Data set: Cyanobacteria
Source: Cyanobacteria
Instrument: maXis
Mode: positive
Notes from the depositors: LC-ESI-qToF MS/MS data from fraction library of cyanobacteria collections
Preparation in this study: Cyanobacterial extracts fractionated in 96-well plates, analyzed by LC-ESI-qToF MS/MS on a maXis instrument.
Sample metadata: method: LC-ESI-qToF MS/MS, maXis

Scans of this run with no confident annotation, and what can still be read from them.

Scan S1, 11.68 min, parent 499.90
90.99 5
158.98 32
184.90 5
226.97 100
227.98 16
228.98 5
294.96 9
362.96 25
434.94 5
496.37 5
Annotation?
Likely inorganic or metal-containing ion. This scan alone may not settle the call.

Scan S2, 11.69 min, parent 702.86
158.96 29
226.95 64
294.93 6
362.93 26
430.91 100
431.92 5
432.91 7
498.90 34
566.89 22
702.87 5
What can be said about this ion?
Probably not a sample metabolite as such: salt cluster ion, C10H6O16F6Na9+.

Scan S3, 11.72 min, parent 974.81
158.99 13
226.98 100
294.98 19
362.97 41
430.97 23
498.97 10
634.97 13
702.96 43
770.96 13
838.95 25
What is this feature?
Best ion formula, uncertain: C63H108NO6+. This scan alone may not settle the call.

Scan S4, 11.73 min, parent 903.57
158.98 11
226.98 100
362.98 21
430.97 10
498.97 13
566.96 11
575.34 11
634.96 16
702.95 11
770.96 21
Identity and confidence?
Likely formula C55H74N4O7 ([M+H]+, ion C55H75N4O7+). Class: Tetrapyrroles and derivatives. This scan alone may not settle the call.
Structure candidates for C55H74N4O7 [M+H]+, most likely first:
  C=Cc1c(C)c2cc3nc(c4c5nc(cc6[nH]c(cc1[nH]2)c(C)c6CC)C(C)=C5C(=O)OC4(O)C(=O)OC)C(CCC(=O)OCC=C(C)CCCC(C)CCCC(C)CCCC(C)C)C3C, p=0.09
  CCC1=C(C)C2=NC1=CC1=C(C)C3=C(O)C(O)(C(=O)OC)C(=C4NC(=CC5=NC(=C2)C(C(C)=O)=C5C)C(C)C4CCC(=O)OCC=C(C)CCCC(C)CCCC(C)CCCC(C)C)C3=N1, p=0.03
  other, p=0.88

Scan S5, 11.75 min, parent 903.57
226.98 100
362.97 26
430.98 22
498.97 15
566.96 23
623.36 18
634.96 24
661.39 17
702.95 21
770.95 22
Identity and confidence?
Best ion formula, uncertain: C55H75N4O7+. This scan alone may not settle the call.

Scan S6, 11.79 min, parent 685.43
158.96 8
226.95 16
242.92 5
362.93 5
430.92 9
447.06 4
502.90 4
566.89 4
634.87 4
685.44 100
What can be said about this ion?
Composition C42H63NaO4P+; not identified further. Another ion of the same compound would help confirm this.

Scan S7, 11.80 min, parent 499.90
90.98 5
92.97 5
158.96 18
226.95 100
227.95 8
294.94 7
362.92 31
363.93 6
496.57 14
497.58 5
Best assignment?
Likely inorganic or metal-containing ion.

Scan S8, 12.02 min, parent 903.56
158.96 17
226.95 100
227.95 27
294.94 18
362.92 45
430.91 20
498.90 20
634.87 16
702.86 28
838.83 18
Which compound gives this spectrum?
Best ion formula, uncertain: C55H75N4O7+. This scan alone may not settle the call.

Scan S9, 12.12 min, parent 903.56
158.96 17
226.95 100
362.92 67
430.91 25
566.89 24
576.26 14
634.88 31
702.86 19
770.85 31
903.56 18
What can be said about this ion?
Best ion formula, uncertain: C55H75N4O7+. This scan alone may not settle the call.

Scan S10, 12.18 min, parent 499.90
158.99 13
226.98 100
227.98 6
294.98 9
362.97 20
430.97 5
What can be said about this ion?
Likely inorganic or metal-containing ion.

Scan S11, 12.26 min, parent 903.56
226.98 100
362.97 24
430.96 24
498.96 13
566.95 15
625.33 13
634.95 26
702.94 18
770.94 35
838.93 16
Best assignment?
Best ion formula, uncertain: C55H75N4O7+. This scan alone may not settle the call.

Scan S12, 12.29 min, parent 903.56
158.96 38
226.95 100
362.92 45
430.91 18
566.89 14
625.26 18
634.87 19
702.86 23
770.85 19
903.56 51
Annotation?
Best ion formula, uncertain: C55H75N4O7+. This scan alone may not settle the call.

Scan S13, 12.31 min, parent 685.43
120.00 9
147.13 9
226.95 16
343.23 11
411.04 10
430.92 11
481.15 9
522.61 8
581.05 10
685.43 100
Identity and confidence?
Best ion formula, uncertain: C42H63NaO4P+. Another ion of the same compound would help confirm this.

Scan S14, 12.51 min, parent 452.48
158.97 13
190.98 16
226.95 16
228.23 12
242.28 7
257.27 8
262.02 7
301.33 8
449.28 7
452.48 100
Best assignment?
Best ion formula, uncertain: C30H62NO+. This scan alone may not settle the call.
